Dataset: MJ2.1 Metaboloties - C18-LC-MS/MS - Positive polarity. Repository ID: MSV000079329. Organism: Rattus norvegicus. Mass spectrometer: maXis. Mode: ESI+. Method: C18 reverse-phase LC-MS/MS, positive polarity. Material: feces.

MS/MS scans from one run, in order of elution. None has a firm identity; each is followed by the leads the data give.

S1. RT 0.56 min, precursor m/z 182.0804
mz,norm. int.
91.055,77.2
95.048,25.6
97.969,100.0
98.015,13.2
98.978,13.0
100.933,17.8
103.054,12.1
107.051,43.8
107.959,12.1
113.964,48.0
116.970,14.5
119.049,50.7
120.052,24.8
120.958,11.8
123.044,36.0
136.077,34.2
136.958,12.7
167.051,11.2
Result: The ion is C9H12NO3+. Much of the strong signal is not assigned to this ion.

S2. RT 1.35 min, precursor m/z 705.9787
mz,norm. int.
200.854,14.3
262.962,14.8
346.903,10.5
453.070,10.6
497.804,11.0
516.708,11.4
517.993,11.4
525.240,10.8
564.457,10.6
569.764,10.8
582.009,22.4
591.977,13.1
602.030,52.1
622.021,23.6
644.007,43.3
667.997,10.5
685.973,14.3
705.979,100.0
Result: Neutral losses: HF to 685.973.

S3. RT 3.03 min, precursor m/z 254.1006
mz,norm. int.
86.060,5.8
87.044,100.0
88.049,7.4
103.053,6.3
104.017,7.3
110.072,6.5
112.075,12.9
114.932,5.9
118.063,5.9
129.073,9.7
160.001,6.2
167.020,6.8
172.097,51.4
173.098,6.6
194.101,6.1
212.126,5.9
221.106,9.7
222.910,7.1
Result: Tentative composition C10H17NNaO5+. This ion alone may not settle the call. Estimated probability 0.82.
Annotated peaks: m/z 86.060 C4H8NO+; m/z 87.044 C4H7O2+; m/z 112.075 C6H10NO+; m/z 118.063 C6H9NNa+; m/z 172.097 C8H14NO3+

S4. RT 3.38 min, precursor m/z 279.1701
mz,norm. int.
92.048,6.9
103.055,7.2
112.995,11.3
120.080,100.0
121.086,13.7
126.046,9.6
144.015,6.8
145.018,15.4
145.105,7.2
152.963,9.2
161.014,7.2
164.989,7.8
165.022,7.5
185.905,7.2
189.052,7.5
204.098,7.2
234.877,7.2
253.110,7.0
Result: Likely formula C15H22N2O3 ([M+H]+, ion C15H23N2O3+). Class: Carboxylic acids and derivatives. Estimated probability 0.80.
Annotated peaks: m/z 120.080 C8H10N+

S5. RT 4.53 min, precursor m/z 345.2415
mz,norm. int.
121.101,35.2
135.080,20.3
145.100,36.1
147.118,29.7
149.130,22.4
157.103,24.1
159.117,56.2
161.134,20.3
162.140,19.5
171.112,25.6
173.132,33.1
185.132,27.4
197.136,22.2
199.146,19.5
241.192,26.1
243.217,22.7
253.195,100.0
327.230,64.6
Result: The ion is C22H33O3+.

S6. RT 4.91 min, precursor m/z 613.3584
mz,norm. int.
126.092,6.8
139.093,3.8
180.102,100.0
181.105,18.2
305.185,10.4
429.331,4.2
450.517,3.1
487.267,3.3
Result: Tentative composition C33H49N4O7+. Class: Tetrapyrroles and derivatives. Estimated probability 0.80.
Annotated peaks: m/z 180.102 C10H14NO2+; m/z 305.185 C17H25N2O3+

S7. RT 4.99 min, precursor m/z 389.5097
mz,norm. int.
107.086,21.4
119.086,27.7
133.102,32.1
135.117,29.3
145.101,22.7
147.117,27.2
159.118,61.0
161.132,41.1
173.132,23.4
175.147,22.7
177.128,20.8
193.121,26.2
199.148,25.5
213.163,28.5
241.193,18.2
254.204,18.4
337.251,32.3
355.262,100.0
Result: By mass alone: 173.132 C13H17+, 147.117 C11H15+, 145.101 C11H13+, 135.117 C10H15+, 133.102 C10H13+, 119.086 C9H11+, 107.086 C8H11+.

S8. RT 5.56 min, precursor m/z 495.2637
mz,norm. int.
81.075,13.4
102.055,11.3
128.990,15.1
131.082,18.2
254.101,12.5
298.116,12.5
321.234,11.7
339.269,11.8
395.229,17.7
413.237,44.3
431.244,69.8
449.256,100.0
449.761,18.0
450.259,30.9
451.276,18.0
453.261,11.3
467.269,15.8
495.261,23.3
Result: Neutral losses: CO to 467.269, CO2 to 451.276. By mass alone: 102.055 C4H8NO2+.

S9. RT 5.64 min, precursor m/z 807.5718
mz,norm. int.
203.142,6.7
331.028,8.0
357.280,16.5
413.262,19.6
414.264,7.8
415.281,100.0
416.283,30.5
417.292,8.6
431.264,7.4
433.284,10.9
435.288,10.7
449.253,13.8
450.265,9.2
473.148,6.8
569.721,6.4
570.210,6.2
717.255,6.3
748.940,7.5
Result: Tentative composition C48H80NaO8+. Estimated probability 0.90.
Annotated peaks: m/z 203.142 C14H19O+; m/z 357.280 C24H37O2+; m/z 415.281 C24H40NaO4+; m/z 431.264 C22H39O8+

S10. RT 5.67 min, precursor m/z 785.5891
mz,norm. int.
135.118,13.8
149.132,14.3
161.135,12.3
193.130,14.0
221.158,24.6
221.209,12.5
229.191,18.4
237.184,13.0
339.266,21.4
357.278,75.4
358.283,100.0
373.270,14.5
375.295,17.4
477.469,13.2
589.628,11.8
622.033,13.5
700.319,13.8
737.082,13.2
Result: Tentative composition C48H81O8+.

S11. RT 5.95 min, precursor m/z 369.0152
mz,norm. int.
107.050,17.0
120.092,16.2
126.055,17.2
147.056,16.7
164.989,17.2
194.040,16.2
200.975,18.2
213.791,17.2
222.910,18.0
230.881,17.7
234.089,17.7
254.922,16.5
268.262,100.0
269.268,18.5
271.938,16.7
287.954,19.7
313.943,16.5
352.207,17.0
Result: By mass alone: 126.055 C6H8NO2+, 107.050 C7H7O+.

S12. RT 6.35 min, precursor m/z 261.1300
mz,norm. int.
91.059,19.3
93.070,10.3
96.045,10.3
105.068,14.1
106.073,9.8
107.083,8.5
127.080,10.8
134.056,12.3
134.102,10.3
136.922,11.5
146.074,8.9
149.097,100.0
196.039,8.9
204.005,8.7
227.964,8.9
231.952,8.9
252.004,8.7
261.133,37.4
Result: By mass alone: 93.070 C7H9+.

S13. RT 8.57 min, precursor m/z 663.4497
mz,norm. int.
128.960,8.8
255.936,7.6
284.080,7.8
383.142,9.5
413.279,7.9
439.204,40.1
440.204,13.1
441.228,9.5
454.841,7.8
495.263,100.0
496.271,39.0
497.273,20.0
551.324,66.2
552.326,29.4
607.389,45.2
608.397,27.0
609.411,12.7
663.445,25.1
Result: The ion is C42H64O4P+. This scan alone may not settle the call.

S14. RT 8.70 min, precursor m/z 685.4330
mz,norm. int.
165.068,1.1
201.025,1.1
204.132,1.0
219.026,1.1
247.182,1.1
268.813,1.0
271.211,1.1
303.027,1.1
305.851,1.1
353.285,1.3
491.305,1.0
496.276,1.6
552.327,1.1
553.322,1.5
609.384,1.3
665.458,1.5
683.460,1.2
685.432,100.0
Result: Tentative composition C42H63NaO4P+. This ion alone may not settle the call.

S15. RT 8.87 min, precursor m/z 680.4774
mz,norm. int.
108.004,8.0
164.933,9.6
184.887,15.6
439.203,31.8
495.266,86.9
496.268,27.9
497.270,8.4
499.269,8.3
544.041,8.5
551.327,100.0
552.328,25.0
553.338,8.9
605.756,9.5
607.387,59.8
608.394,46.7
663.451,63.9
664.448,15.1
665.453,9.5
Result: Likely Tris(2,4-di-tert-butylphenyl)phosphate, CC(C)(C)c1ccc(OP(=O)(Oc2ccc(C(C)(C)C)cc2C(C)(C)C)Oc2ccc(C(C)(C)C)cc2C(C)(C)C)c(C(C)(C)C)c1 (C42H63O4P, [M+NH4]+). Class: Organic phosphoric acids and derivatives. Estimated probability 0.77.
Candidates for C42H63O4P [M+NH4]+, with the chance of each: 77% Tris(2,4-di-tert-butylphenyl)phosphate, CC(C)(C)c1ccc(OP(=O)(Oc2ccc(C(C)(C)C)cc2C(C)(C)C)Oc2ccc(C(C)(C)C)cc2C(C)(C)C)c(C(C)(C)C)c1; 23% other
Annotated peaks: m/z 439.203 C26H32O4P+; m/z 495.266 C30H40O4P+; m/z 551.327 C34H48O4P+; m/z 663.451 C42H64O4P+; m/z 664.448 C41H63NO4P+

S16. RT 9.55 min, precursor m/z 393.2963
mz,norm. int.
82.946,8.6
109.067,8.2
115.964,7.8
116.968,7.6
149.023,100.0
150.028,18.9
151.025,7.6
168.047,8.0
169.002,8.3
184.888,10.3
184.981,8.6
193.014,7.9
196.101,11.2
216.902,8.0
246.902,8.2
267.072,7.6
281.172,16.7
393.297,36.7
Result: Tentative composition C22H42NaO4+. This scan alone may not settle the call.

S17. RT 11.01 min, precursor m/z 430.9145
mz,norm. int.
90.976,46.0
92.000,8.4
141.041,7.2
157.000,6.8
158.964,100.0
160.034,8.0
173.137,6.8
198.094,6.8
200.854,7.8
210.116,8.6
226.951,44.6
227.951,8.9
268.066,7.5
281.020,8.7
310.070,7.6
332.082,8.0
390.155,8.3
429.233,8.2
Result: Reads as inorganic or metal-containing ion. This scan alone may not settle the call. Estimated probability 0.70.
